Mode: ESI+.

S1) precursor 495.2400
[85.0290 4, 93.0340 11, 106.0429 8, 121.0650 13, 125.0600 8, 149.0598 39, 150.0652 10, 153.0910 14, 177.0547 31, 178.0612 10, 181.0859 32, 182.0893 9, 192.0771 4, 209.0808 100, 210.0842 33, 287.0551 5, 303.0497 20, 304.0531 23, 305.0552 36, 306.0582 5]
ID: Small ions: 125.0600 C7H9O2+, 121.0650 C8H9O+, 93.0340 C6H5O+. No formula scored well. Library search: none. Eluted at 165 s.

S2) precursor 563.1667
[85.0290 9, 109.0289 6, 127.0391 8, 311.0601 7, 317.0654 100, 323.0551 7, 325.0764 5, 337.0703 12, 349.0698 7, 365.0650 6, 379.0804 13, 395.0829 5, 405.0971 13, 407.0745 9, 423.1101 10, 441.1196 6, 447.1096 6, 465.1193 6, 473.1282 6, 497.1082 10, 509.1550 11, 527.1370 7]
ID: Small ions: 109.0289 C6H5O2+, 85.0290 C4H5O2+. No formula scored well. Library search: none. Eluted at 174 s.

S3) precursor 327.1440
[81.0341 26 <C5H5O+>, 81.0712 20, 83.0497 24 <C5H7O+>, 85.0290 19 <C4H5O2+>, 93.0705 22 <C7H9+>, 95.0870 28, 97.0663 82, 97.1017 27 <C7H13+>, 107.0871 18, 109.1028 35, 111.0458 19, 111.0820 18, 125.0963 78 <C8H13O+>, 137.0961 16 <C9H13O+>, 139.0753 72 <C8H11O2+>, 147.0804 35 <C10H11O+>, 155.1067 80 <C9H15O2+>, 165.0909 27 <C10H13O2+>, 205.1228 22 <C13H17O2+>, 223.1331 49 <C13H19O3+>, 309.1333 100 <C16H21O6+ loss of H2O>, 310.1369 18]
ID: Tentative composition C16H23O7+. Eluted at 181 s.

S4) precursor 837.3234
[108.0823 7, 122.0617 8, 136.0773 7, 138.0924 13 <C8H12NO+>, 166.0886 26, 215.1603 6, 258.9597 6, 400.1682 7, 426.1506 11, 454.1485 38, 460.1973 8 <C24H30NO8+>, 465.0495 7, 472.1500 100 <C26H22N3O6+>, 473.1612 24, 474.1725 20, 492.1846 35 <C19H30N3O12+>, 493.1869 8, 504.1857 26, 507.7574 7, 647.7921 6, 657.2552 80, 658.2600 40]
ID: Likely formula C41H48N4O15 ([M+H]+, ion C41H49N4O15+). Eluted at 186 s.

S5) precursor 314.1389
[81.0713 10, 121.0650 30 <C8H9O+>, 123.1170 14 <C9H15+>, 145.0303 26, 145.0506 6 <C6H9O4+>, 151.0412 12, 152.0437 4, 177.0547 100 <C10H9O3+ feruloyl acylium>, 178.0609 14, 202.1101 8, 283.1019 16]
ID: Likely feruloyltyramine, COc1cc(C=CC(=O)NCCc2ccc(O)cc2)ccc1O (C18H19NO4, [M+H]+). Likely class: Phenols. A better scan would help confirm this. Eluted at 192 s.
Ranked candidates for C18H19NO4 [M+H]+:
  feruloyltyramine, COc1cc(C=CC(=O)NCCc2ccc(O)cc2)ccc1O, p=0.86
  not listed, p=0.14

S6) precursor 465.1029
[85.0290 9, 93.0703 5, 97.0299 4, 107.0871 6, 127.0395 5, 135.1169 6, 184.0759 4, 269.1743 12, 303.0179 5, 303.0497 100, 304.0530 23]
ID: Losses from the precursor: C6H10O5 to 303.0497. Small ions: 135.1169 C10H15+, 85.0290 C4H5O2+. No formula scored well. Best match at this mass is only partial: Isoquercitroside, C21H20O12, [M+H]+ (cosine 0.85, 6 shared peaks). Eluted at 194 s.

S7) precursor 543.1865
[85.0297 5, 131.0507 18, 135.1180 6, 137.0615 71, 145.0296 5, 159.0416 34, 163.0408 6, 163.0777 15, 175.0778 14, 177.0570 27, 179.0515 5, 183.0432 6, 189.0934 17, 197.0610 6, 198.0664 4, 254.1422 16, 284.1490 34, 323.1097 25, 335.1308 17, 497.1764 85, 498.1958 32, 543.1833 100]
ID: Tentative composition C26H32NaO11+. Another ion of the same compound would help confirm this. Eluted at 195 s.

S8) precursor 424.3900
[121.1023 7 <C9H13+>, 335.3063 14 <C21H39N2O+ loss of C4H11NO>, 336.2535 5, 336.2892 100 <C21H38NO2+ loss of C4H12N2>, 337.2912 29, 338.3042 20, 389.3578 7, 406.3787 75 <C25H48N3O+ loss of H2O>, 407.3800 38, 408.3790 11, 409.3810 13, 424.3951 8 <precursor>]
ID: Tentative composition C25H50N3O2+. Eluted at 227 s.

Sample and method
Organism or sample type: Zea mays
Instrument: Q-Exactive
Method: Q-Exactive LC-MS/MS
Health: healthy
Title: 3D-Maize I
Keywords: Maize, Metabolomics, LC-MS/MS
MassIVE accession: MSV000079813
